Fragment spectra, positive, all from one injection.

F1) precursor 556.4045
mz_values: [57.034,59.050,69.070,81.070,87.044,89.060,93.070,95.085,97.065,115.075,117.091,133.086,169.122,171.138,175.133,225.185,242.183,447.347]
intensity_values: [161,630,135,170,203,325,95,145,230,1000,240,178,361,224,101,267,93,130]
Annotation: Ion C27H58NO10+, likely [M+NH4]+ of C27H54O10; structure open. Class: Organooxygen compounds. This scan alone may not settle the call. Estimated probability 0.89. tR 305 s.
Fragment ions: 57.034: C3H5O+ | 59.050: C3H7O+ | 69.070: C5H9+ | 81.070: C6H9+ | 87.044: C4H7O2+ | 89.060: C4H9O2+ | 93.070: C7H9+ | 95.085: C7H11+ | 97.065: C6H9O+ | 115.075: C6H11O2+ | 117.091: C6H13O2+ | 169.122: C10H17O2+ | 171.138: C10H19O2+ | 175.133: C9H19O3+ | 225.185: C14H25O2+
Structure candidates for C27H54O10 [M+NH4]+, most likely first: CC(O)COC(C)COC(C)COC(C)COC(C)COC(C)COC(C)COC(C)COCC1CO1 (in silico) (0.10) | CC(CO)OCC(C)OCC(C)OCC(C)OCC(C)OCC(C)OCC(C)OCC(C)OCC1CO1 (in silico) (0.03) | none of these (0.87)

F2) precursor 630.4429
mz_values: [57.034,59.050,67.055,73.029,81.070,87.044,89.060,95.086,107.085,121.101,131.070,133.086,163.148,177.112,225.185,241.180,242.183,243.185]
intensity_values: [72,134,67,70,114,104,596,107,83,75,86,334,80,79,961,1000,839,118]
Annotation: Ion C30H64NO12+, likely [M+NH4]+ of C30H60O12; structure open. This scan alone may not settle the call. Estimated probability 0.82. tR 305 s.
Fragment ions: 57.034: C3H5O+ | 59.050: C3H7O+ | 67.055: C5H7+ | 73.029: C3H5O2+ | 81.070: C6H9+ | 87.044: C4H7O2+ | 89.060: C4H9O2+ | 95.086: C7H11+ | 107.085: C8H11+ | 121.101: C9H13+ | 131.070: C6H11O3+ | 163.148: C12H19+ | 177.112: C8H17O4+ | 225.185: C14H25O2+ | 241.180: C14H25O3+

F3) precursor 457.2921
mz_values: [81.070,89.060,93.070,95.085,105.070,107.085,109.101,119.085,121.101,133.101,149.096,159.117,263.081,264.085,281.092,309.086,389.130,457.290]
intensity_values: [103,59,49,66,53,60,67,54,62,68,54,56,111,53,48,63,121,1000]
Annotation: The ion is C26H42NaO5+. Another ion of the same compound would help confirm this. Estimated probability 0.93. tR 306 s.
Fragment ions: 81.070: C6H9+ | 93.070: C7H9+ | 95.085: C7H11+ | 105.070: C8H9+ | 107.085: C8H11+ | 109.101: C8H13+ | 119.085: C9H11+ | 121.101: C9H13+ | 149.096: C10H13O+ | 159.117: C12H15+ | 457.290: precursor

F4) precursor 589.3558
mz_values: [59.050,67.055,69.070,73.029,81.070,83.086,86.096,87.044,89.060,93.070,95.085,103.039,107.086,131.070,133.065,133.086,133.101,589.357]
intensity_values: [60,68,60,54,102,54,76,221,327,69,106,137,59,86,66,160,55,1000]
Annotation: Low-mass fragments fit 131.070 C6H11O3+, 107.086 C8H11+, 103.039 C4H7O3+, 95.085 C7H11+, 93.070 C7H9+, 89.060 C4H9O2+, 87.044 C4H7O2+, 86.096 C5H12N+, 83.086 C6H11+, 81.070 C6H9+, 73.029 C3H5O2+, 69.070 C5H9+, 67.055 C5H7+, 59.050 C3H7O+. Formula: undetermined. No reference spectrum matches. tR 307 s.

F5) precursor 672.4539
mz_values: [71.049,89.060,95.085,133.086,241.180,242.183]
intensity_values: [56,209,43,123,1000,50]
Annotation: Ion C32H66NO13+, likely [M+NH4]+ of C32H62O13; structure open. Estimated probability 0.86. tR 308 s.
Fragment ions: 71.049: C4H7O+ | 89.060: C4H9O2+ | 95.085: C7H11+ | 241.180: C14H25O3+

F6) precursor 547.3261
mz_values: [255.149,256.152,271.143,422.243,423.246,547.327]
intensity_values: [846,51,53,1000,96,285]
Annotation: Ion C32H43N4O4+, likely [M+H]+ of C32H42N4O4; structure open. Class: Tetrapyrroles and derivatives. Estimated probability 0.79. tR 308 s.
Fragment ions: 255.149: C16H19N2O+ | 271.143: C16H19N2O2+ | 422.243: C25H32N3O3+ | 547.327: precursor

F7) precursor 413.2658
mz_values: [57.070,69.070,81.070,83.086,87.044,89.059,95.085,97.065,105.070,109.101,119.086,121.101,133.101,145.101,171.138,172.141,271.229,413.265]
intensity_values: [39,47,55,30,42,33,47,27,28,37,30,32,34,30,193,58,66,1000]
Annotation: Tentative composition C24H38NaO4+. Class: Steroids and steroid derivatives. Estimated probability 0.68. tR 311 s.
Fragment ions: 57.070: C4H9+ | 69.070: C5H9+ | 81.070: C6H9+ | 83.086: C6H11+ | 87.044: C4H7O2+ | 95.085: C7H11+ | 97.065: C6H9O+ | 105.070: C8H9+ | 109.101: C8H13+ | 119.086: C9H11+ | 121.101: C9H13+ | 145.101: C11H13+ | 171.138: C10H19O2+ | 413.265: precursor
Structure candidates for C24H38O4 [M+Na]+, most likely first: 3a,7k-chenodeoxy-cholic-acid, CC(CCC(=O)O)C1CCC2C3C(=O)CC4CC(O)CCC4(C)C3CCC12C (0.26) | none of these (0.74)

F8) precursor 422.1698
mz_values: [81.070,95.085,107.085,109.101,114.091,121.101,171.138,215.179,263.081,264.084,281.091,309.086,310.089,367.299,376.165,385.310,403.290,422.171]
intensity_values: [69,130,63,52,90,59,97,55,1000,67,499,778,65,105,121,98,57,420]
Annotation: Ion C23H24N3O5+, likely [M+H]+ of C23H23N3O5; structure open. Estimated probability 0.77. tR 311 s.
Fragment ions: 81.070: C6H9+ | 95.085: C7H11+ | 107.085: C8H11+ | 109.101: C8H13+ | 114.091: C6H12NO+ | 121.101: C9H13+ | 263.081: C16H11N2O2+ | 281.091: C16H13N2O3+ | 309.086: C17H13N2O4+ | 376.165: C22H22N3O3+ (loss of CH2O2) | 422.171: precursor

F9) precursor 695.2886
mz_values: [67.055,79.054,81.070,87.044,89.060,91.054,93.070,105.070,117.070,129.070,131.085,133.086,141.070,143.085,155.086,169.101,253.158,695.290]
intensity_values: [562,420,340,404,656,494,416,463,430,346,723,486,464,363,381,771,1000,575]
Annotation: Tentative composition C32H48NaO15+. Another ion of the same compound would help confirm this. Estimated probability 0.64. tR 311 s.
Fragment ions: 67.055: C5H7+ | 79.054: C6H7+ | 81.070: C6H9+ | 87.044: C4H7O2+ | 89.060: C4H9O2+ | 91.054: C7H7+ | 93.070: C7H9+ | 105.070: C8H9+ | 117.070: C9H9+ | 129.070: C10H9+ | 131.085: C10H11+ | 141.070: C11H9+ | 143.085: C11H11+ | 155.086: C12H11+ | 169.101: C13H13+ | 253.158: C18H21O+ | 695.290: precursor

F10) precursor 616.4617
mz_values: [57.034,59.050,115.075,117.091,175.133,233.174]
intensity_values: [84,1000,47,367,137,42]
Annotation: Likely PPG (10), CC(O)COC(C)COC(C)COC(C)COC(C)COC(C)COC(C)COC(C)COC(C)COC(C)CO (C30H62O11, [M+NH4]+). Class: Organooxygen compounds. Estimated probability 0.81. tR 312 s.
Fragment ions: 57.034: C3H5O+ | 59.050: C3H7O+ | 115.075: C6H11O2+ | 117.091: C6H13O2+ | 175.133: C9H19O3+ | 233.174: C12H25O4+
Structure candidates for C30H62O11 [M+NH4]+, most likely first: PPG (10), CC(O)COC(C)COC(C)COC(C)COC(C)COC(C)COC(C)COC(C)COC(C)COC(C)CO (0.81) | CC(O)COC(C)COC(C)COC(C)COC(C)COCC(C)OCC(C)OCC(C)OCC(C)OCC(C)O (0.06) | none of these (0.13)

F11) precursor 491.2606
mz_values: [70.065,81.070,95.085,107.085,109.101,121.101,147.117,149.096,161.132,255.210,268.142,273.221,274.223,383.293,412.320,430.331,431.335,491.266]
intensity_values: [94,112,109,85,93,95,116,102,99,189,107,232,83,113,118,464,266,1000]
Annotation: Low-mass fragments fit 161.132 C12H17+, 149.096 C10H13O+, 147.117 C11H15+, 121.101 C9H13+, 109.101 C8H13+, 107.085 C8H11+, 95.085 C7H11+, 81.070 C6H9+, 70.065 C4H8N+. Formula: undetermined. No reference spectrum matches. tR 312 s.

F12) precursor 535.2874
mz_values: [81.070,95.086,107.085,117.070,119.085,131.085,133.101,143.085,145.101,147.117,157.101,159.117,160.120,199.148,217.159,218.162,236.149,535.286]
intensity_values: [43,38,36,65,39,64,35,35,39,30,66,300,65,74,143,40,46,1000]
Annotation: Low-mass fragments fit 159.117 C12H15+, 157.101 C12H13+, 147.117 C11H15+, 145.101 C11H13+, 143.085 C11H11+, 131.085 C10H11+, 119.085 C9H11+, 117.070 C9H9+, 107.085 C8H11+, 95.086 C7H11+, 81.070 C6H9+. Formula: undetermined. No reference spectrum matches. tR 313 s.

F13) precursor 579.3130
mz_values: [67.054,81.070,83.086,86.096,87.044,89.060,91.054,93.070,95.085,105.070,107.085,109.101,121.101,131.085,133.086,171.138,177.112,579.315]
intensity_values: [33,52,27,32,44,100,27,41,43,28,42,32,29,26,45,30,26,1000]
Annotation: Low-mass fragments fit 131.085 C10H11+, 121.101 C9H13+, 109.101 C8H13+, 107.085 C8H11+, 105.070 C8H9+, 95.085 C7H11+, 93.070 C7H9+, 91.054 C7H7+, 89.060 C4H9O2+, 87.044 C4H7O2+, 86.096 C5H12N+, 83.086 C6H11+, 81.070 C6H9+, 67.054 C5H7+. Formula candidates: C26H47N2O12+ (100% of fragment height). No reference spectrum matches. tR 315 s.

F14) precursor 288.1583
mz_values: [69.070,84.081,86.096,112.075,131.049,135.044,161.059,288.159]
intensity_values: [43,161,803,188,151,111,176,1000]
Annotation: Tentatively Piperanine, O=C(C=CCCc1ccc2c(c1)OCO2)N1CCCCC1 or a related isomer (C17H21NO3, [M+H]+). Class: Benzodioxoles. Estimated probability 0.62. tR 315 s.
Fragment ions: 69.070: C5H9+ | 84.081: C5H10N+ | 86.096: C5H12N+ | 112.075: C6H10NO+ | 131.049: C9H7O+ | 135.044: C8H7O2+ | 161.059: C10H9O2+ | 288.159: precursor

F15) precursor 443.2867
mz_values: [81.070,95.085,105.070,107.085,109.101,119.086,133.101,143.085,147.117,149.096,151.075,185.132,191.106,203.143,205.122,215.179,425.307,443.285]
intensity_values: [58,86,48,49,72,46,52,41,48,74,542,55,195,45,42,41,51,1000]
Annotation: Ion C24H40N2NaO4+, likely [M+Na]+ of C24H40N2O4; structure open. Another ion of the same compound would help confirm this. Estimated probability 0.72. tR 315 s.
Fragment ions: 81.070: C6H9+ | 95.085: C7H11+ | 105.070: C8H9+ | 107.085: C8H11+ | 109.101: C8H13+ | 119.086: C9H11+ | 143.085: C11H11+ | 147.117: C11H15+ | 149.096: C10H13O+ | 151.075: C9H11O2+ | 185.132: C14H17+ | 191.106: C12H15O2+ | 203.143: C14H19O+ | 205.122: C13H17O2+ | 215.179: C16H23+ | 443.285: precursor

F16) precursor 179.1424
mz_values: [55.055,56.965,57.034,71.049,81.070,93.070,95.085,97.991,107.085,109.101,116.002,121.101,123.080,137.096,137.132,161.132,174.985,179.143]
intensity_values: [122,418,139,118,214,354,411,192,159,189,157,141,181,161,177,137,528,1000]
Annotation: The ion is C12H19O+. Estimated probability 1.00. tR 316 s.
Fragment ions: 55.055: C4H7+ | 57.034: C3H5O+ | 71.049: C4H7O+ | 81.070: C6H9+ (loss of C6H10O) | 93.070: C7H9+ (loss of C5H10O) | 95.085: C7H11+ (loss of C5H8O) | 107.085: C8H11+ (loss of C4H8O) | 109.101: C8H13+ (loss of C4H6O) | 121.101: C9H13+ (loss of C3H6O) | 123.080: C8H11O+ (loss of C4H8) | 137.096: C9H13O+ (loss of C3H6) | 137.132: C10H17+ (loss of C2H2O) | 161.132: C12H17+ (loss of H2O) | 179.143: precursor

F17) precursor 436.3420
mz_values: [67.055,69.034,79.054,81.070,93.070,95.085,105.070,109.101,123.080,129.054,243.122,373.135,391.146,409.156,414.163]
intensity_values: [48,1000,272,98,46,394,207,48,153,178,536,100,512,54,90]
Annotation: Tentative composition C26H46NO4+. Estimated probability 0.86. tR 316 s.
Fragment ions: 67.055: C5H7+ | 69.034: C4H5O+ | 79.054: C6H7+ | 81.070: C6H9+ | 93.070: C7H9+ | 95.085: C7H11+ | 105.070: C8H9+ | 109.101: C8H13+ | 123.080: C8H11O+ | 129.054: C6H9O3+
Structure candidates, most likely first: Maxacalcitol, C=C1C(=CC=C2CCCC3(C)C2CCC3C(C)OCCC(C)(C)O)CC(O)CC1O as [M+NH4]+ (0.26) | C=C(C)C(=O)NC(=O)C(CCCO)CCCCCCC(C=O)CCC=CCCCCC as [M+H]+ (0.04) | none of these (0.70)

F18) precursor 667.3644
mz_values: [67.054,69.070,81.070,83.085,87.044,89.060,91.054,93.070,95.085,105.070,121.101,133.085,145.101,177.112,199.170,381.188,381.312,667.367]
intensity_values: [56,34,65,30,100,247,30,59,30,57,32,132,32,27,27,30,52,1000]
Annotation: Low-mass fragments fit 145.101 C11H13+, 121.101 C9H13+, 105.070 C8H9+, 95.085 C7H11+, 93.070 C7H9+, 91.054 C7H7+, 89.060 C4H9O2+, 87.044 C4H7O2+, 83.085 C6H11+, 81.070 C6H9+, 69.070 C5H9+, 67.054 C5H7+. Formula candidates: C33H56NaO12+ (100% of fragment height); C35H55O12+ (95% of fragment height). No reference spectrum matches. tR 317 s.

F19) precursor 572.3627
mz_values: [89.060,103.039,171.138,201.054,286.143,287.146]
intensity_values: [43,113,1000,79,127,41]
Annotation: [M+NH4]+ of C26H50O12; best candidate, uncertain: CCCCCCCC(=O)OCCOCCOCCOCCOCCOCCOCCOCCOCC(=O)O. Class: Carboxylic acids and derivatives. Estimated probability 0.52. tR 317 s.
Fragment ions: 89.060: C4H9O2+ | 103.039: C4H7O3+ | 171.138: C10H19O2+ | 201.054: C12H9O3+ | 286.143: C17H20NO3+
Structure candidates for C26H50O12 [M+NH4]+, most likely first: CCCCCCCC(=O)OCCOCCOCCOCCOCCOCCOCCOCCOCC(=O)O (0.52) | none of these (0.48)

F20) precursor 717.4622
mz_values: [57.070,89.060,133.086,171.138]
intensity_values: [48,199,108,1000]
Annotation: Likely CCCCCCCC(=O)OCCOCCOCCOCCOCCOCCOCCOCCOCCOCCOCCOCCOCCO (C34H68O15, [M+H]+). Class: Fatty Acyls. Estimated probability 0.74. tR 319 s.
Fragment ions: 57.070: C4H9+ from *CCCC | 89.060: C4H9O2+ from *CCOCCO | 171.138: C10H19O2+ from *CCOC(=O)CCCCCCC
Structure candidates for C34H68O15 [M+H]+, most likely first: CCCCCCCC(=O)OCCOCCOCCOCCOCCOCCOCCOCCOCCOCCOCCOCCOCCO (0.74) | none of these (0.26)

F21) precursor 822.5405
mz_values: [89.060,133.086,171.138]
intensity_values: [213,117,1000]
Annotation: Likely CCCCCCCC(=O)OCCOCCOCCOCCOCCOCCOCCOCCOCCOCCOCCOCCOCCOCCOCCO (C38H76O17, [M+NH4]+). Class: Fatty Acyls. Estimated probability 0.73. tR 320 s.
Fragment ions: 89.060: C4H9O2+ from *CCOCCO | 171.138: C10H19O2+ from *CCOC(=O)CCCCCCC
Structure candidates for C38H76O17 [M+NH4]+, most likely first: CCCCCCCC(=O)OCCOCCOCCOCCOCCOCCOCCOCCOCCOCCOCCOCCOCCOCCOCCO (0.73) | CCCCC(CC)C(=O)OCCOCCOCCOCCOCCOCCOCCOCCOCCOCCOCCOCCOCCOCCOCCO (0.04) | none of these (0.23)

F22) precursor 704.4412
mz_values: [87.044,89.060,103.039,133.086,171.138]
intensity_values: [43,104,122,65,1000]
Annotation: [M+NH4]+ of C32H62O15; best candidate, uncertain: CCCCCCCC(=O)OCCOCCOCCOCCOCCOCCOCCOCCOCCOCCOCCOCC(=O)O. Class: Carboxylic acids and derivatives. Estimated probability 0.54. tR 321 s.
Fragment ions: 87.044: C4H7O2+ | 89.060: C4H9O2+ | 103.039: C4H7O3+ | 171.138: C10H19O2+
Structure candidates for C32H62O15 [M+NH4]+, most likely first: CCCCCCCC(=O)OCCOCCOCCOCCOCCOCCOCCOCCOCCOCCOCCOCC(=O)O (0.54) | CCCCCCCC(=O)OCCOC(=O)COCCOCCOCCOCCOCCOCCOCCOCCOCCOCCO (in silico) (0.03) | none of these (0.43)

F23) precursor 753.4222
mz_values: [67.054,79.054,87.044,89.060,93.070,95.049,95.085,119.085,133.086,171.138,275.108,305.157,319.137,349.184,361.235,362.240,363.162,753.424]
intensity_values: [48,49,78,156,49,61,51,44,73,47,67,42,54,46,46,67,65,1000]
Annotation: Tentatively CCCCCCCC(=O)OCCOCCOCCOCCOCCOCCOCCOCCOCCOCCOCCOCCOCC(=O)O or a related isomer (C34H66O16, [M+Na]+). Estimated probability 0.50. tR 321 s.
Fragment ions: 67.054: C5H7+ | 79.054: C6H7+ | 87.044: C4H7O2+ | 89.060: C4H9O2+ | 93.070: C7H9+ | 95.049: C6H7O+ | 95.085: C7H11+ | 119.085: C9H11+ | 171.138: C10H19O2+ | 305.157: C12H26NaO7+ | 363.162: C14H28NaO9+ | 753.424: precursor
Structure candidates for C34H66O16 [M+Na]+, most likely first: CCCCCCCC(=O)OCCOCCOCCOCCOCCOCCOCCOCCOCCOCCOCCOCCOCC(=O)O (0.41) | CCCCC(CC)C(=O)OCCOCCOCCOCCOCCOCCOCCOCCOCCOCCOCCOCCOCC(=O)O (0.09) | none of these (0.50)

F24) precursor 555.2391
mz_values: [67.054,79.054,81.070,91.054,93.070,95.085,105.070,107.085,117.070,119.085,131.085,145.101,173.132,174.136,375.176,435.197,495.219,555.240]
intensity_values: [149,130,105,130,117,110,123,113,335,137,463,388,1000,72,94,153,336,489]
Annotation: Ion C25H40NaO12+, likely [M+Na]+ of C25H40O12; structure open. Another ion of the same compound would help confirm this. Estimated probability 0.73. tR 323 s.
Fragment ions: 67.054: C5H7+ | 79.054: C6H7+ | 81.070: C6H9+ | 91.054: C7H7+ | 93.070: C7H9+ | 95.085: C7H11+ | 105.070: C8H9+ | 107.085: C8H11+ | 117.070: C9H9+ | 119.085: C9H11+ | 131.085: C10H11+ | 145.101: C11H13+ | 173.132: C13H17+ | 375.176: C19H28NaO6+ | 435.197: C21H32NaO8+ | 495.219: C23H36NaO10+ (loss of C2H4O2) | 555.240: precursor

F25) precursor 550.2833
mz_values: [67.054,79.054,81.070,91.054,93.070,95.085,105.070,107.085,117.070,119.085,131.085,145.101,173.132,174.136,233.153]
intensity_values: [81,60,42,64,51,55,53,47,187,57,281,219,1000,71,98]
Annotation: Ion C25H44NO12+, likely [M+NH4]+ of C25H40O12; structure open. Estimated probability 0.79. tR 323 s.
Fragment ions: 67.054: C5H7+ | 79.054: C6H7+ | 81.070: C6H9+ | 91.054: C7H7+ | 93.070: C7H9+ | 95.085: C7H11+ | 105.070: C8H9+ | 107.085: C8H11+ | 117.070: C9H9+ | 119.085: C9H11+ | 131.085: C10H11+ | 145.101: C11H13+ | 173.132: C13H17+ | 233.153: C15H21O2+

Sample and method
Source: Homo sapiens
MS platform: Q Exactive
Study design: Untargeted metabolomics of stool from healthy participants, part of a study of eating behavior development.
Material: stool
Method: C18 RP-UHPLC, Q Exactive, positive mode
Clinical group: healthy
Extract: ethanol-water (9:1)
Data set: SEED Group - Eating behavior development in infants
